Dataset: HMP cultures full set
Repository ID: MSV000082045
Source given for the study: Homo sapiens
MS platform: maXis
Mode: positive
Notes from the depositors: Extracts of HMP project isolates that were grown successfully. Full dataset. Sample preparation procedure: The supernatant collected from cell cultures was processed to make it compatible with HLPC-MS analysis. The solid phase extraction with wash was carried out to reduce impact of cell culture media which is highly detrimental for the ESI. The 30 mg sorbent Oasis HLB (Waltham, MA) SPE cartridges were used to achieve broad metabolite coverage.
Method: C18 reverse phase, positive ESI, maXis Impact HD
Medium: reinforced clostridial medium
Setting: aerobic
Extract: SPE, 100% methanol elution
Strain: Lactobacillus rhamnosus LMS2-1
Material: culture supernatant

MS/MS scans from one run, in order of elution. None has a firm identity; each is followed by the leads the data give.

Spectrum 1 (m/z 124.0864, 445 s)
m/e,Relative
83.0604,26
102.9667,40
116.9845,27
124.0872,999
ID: Best ion formula, uncertain: C6H10N3+.

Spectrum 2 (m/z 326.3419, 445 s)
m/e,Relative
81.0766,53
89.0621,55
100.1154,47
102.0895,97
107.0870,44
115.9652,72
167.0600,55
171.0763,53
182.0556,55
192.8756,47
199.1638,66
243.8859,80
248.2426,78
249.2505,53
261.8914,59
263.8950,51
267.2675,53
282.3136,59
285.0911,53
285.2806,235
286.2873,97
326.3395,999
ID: Mass differences fit C3H9N to 267.2675.

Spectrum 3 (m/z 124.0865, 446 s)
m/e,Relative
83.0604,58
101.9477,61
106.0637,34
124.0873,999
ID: Best ion formula, uncertain: C6H10N3+.

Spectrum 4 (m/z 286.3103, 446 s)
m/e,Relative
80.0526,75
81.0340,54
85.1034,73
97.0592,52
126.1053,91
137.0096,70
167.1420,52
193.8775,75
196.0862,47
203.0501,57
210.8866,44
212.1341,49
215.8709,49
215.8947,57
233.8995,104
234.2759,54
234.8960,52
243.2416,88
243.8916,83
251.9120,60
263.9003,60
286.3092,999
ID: Best ion formula, uncertain: C18H40NO+.

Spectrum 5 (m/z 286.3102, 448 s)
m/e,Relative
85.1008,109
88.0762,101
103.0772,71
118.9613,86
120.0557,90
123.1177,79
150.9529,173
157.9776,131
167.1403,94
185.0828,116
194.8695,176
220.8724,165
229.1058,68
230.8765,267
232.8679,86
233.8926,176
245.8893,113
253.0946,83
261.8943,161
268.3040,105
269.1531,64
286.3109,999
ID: Small ions: 88.0762 C4H10NO+, 85.1008 C6H13+.

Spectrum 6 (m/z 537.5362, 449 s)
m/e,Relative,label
137.0506,11,
139.1250,14,
154.1160,11,
158.9659,13,
183.1762,11,
254.2457,18,
271.2763,21,
281.2948,308,C18H37N2+
282.2307,24,
282.2793,999,C18H36NO+
282.9957,11,
283.1001,12,
283.2841,237,
284.2760,19,
284.8078,12,
284.9815,11,
299.3053,555,C18H39N2O+
300.3080,161,
310.3077,23,
327.3296,14,
519.5229,21,
537.5359,429,C34H69N2O2+ (precursor)
ID: [M+H]+ of C34H68N2O2; a weak lead is N-[2-(hexadecanoylamino)ethyl]hexadecanamide, CCCCCCCCCCCCCCCC(=O)NCCNC(=O)CCCCCCCCCCCCCCC or something close to it. Estimated probability 0.67.
Candidates for C34H68N2O2 [M+H]+, with the chance of each: N-[2-(hexadecanoylamino)ethyl]hexadecanamide, CCCCCCCCCCCCCCCC(=O)NCCNC(=O)CCCCCCCCCCCCCCC: 67% | other: 33%

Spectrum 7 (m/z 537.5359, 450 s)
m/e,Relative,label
123.1169,10,
162.9014,12,
211.1789,12,
254.2477,17,
281.2966,332,
282.2789,999,C18H36NO+
283.2823,143,
284.2817,24,
285.2894,11,
299.3060,652,C18H39N2O+
300.3088,103,
301.3069,12,
310.2970,12,
327.3430,10,
516.5170,12,
520.5296,22,
537.5377,360,C34H69N2O2+ (precursor)
ID: [M+H]+ of C34H68N2O2; a weak lead is N-[2-(hexadecanoylamino)ethyl]hexadecanamide, CCCCCCCCCCCCCCCC(=O)NCCNC(=O)CCCCCCCCCCCCCCC or something close to it. Likely class: Fatty Acyls. Estimated probability 0.68.
Candidates for C34H68N2O2 [M+H]+, with the chance of each: N-[2-(hexadecanoylamino)ethyl]hexadecanamide, CCCCCCCCCCCCCCCC(=O)NCCNC(=O)CCCCCCCCCCCCCCC: 68% | other: 32%

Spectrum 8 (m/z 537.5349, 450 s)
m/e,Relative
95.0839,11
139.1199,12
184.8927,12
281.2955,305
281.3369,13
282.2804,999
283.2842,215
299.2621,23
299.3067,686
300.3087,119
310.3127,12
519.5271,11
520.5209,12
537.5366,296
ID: Composition C34H69N2O2+; not identified further. This scan alone may not settle the call.

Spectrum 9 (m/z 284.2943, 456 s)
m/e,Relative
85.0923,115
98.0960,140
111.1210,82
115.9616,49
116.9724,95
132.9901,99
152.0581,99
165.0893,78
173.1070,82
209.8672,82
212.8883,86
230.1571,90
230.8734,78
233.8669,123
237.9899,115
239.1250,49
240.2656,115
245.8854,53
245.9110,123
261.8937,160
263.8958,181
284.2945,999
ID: C18H38NO+; most likely C18H37NO as [M+H]+. No structure assigned.

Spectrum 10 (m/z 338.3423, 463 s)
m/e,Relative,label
83.0841,216,C6H11+
85.1017,113,C6H13+
86.0585,101,C4H8NO+
95.0858,201,C7H11+
97.1012,268,C7H13+
111.0811,81,C7H11O+
111.1159,199,C8H15+
121.1000,127,C9H13+
125.1367,79,
128.1026,83,
139.1512,83,
149.1358,83,
207.2063,89,
212.1991,97,C13H26NO+ (loss of C9H18)
254.2499,147,
268.2650,121,
282.2808,85,
303.3052,205,C22H39+ (loss of H2O + NH3)
321.3136,346,C22H41O+ (loss of NH3)
322.3119,85,
336.3230,93,
338.3415,999,C22H44NO+ (precursor)
ID: A weak lead: FA 22:1 amide, C22H43NO, [M+H]+. Estimated probability 0.60.

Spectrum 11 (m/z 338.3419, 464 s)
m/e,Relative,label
83.0847,145,C6H11+
86.0590,58,C4H8NO+
97.1016,130,C7H13+
100.0754,94,C5H10NO+
109.1021,60,
114.0905,106,C6H12NO+
123.1158,60,C9H15+
135.1127,57,
139.1459,48,
142.1226,69,C8H16NO+ (loss of C14H28)
149.1330,59,C11H17+ (loss of C11H27NO)
170.1550,53,
177.1628,50,C13H21+ (loss of C9H23NO)
198.1850,62,C12H24NO+ (loss of C10H20)
240.2301,54,C15H30NO+ (loss of C7H14)
265.2526,47,C18H33O+ (loss of C4H11N)
268.2658,44,
303.3036,165,C22H39+ (loss of H2O + NH3)
304.3101,44,
321.3180,340,
322.3177,48,
338.3421,999,C22H44NO+ (precursor)
ID: Composition C22H44NO+; not identified further. Likely class: Fatty Acyls. Estimated probability 1.00.

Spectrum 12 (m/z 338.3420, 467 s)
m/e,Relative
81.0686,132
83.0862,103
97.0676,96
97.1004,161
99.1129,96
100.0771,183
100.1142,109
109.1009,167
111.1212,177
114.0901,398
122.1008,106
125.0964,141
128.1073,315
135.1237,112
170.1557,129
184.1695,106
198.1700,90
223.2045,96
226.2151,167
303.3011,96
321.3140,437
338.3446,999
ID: Mass differences fit NH3 to 321.3140. Formula candidates: C22H44NO+ (64% of fragment height). If right, neutral C22H43NO, [M+H]+. Under C22H44NO+: main product ions: 321.3140 C22H41O+, 303.3011 C22H39+, 226.2151 C14H28NO+, 223.2045 C15H27O+, 184.1695 C11H22NO+, 128.1073 C7H14NO+, 125.0964 C8H13O+, 114.0901 C6H12NO+, 109.1009 C8H13+, 97.1004 C7H13+, 83.0862 C6H11+, 81.0686 C6H9+.

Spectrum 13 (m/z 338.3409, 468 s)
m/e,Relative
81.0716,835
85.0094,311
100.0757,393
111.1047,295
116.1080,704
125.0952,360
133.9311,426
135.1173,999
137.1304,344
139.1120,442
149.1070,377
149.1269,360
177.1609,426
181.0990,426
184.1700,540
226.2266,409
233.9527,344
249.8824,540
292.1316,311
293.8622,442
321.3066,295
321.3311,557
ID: Small ions: 139.1120 C9H15O+, 135.1173 C10H15+.

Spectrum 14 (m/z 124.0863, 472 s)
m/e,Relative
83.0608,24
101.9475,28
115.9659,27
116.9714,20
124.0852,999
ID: Composition C6H10N3+; not identified further. This scan alone may not settle the call.

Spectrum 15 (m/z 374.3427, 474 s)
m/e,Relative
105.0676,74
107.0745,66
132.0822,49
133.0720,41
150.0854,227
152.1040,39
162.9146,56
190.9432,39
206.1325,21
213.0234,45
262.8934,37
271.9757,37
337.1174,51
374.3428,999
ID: Best ion formula, uncertain: C25H44NO+. This scan alone may not settle the call.

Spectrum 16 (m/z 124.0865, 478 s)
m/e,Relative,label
83.0598,53,C4H7N2+ (loss of C2H3N)
115.9610,38,
124.0868,999,C6H10N3+ (precursor)
ID: Composition C6H10N3+; not identified further. This scan alone may not settle the call. Estimated probability 0.98.

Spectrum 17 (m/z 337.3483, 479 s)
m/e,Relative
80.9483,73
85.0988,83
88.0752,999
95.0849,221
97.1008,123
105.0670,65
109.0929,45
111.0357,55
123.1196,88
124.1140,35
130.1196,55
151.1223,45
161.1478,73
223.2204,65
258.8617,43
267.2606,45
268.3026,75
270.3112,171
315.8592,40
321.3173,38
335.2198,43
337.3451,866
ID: Small ions: 97.1008 C7H13+, 95.0849 C7H11+, 88.0752 C4H10NO+.

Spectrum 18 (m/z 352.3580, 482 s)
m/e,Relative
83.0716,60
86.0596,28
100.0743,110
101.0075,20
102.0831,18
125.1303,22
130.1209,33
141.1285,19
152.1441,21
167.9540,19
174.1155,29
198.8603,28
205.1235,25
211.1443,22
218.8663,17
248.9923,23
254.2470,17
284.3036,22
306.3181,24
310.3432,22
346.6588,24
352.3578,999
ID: Best ion formula, uncertain: C23H46NO+. This scan alone may not settle the call.

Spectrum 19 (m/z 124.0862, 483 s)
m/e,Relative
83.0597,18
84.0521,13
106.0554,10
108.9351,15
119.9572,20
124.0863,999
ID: Best ion formula, uncertain: C6H10N3+.

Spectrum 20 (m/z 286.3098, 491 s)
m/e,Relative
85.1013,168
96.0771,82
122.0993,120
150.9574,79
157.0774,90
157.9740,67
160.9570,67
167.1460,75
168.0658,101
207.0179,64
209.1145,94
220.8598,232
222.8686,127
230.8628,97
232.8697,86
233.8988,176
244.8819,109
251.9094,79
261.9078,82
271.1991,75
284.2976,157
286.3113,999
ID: Best ion formula, uncertain: C18H40NO+.

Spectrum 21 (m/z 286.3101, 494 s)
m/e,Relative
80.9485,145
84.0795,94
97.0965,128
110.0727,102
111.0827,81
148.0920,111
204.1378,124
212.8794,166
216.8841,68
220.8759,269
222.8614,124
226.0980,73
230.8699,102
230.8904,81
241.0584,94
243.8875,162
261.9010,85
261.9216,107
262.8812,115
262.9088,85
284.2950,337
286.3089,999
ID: Best ion formula, uncertain: C18H40NO+.

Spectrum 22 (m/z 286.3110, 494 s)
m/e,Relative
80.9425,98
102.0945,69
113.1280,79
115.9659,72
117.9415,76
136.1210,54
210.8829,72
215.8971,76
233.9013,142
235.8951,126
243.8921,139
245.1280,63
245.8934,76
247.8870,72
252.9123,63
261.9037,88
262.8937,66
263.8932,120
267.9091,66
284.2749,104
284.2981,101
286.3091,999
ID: Best ion formula, uncertain: C18H40NO+. This scan alone may not settle the call.
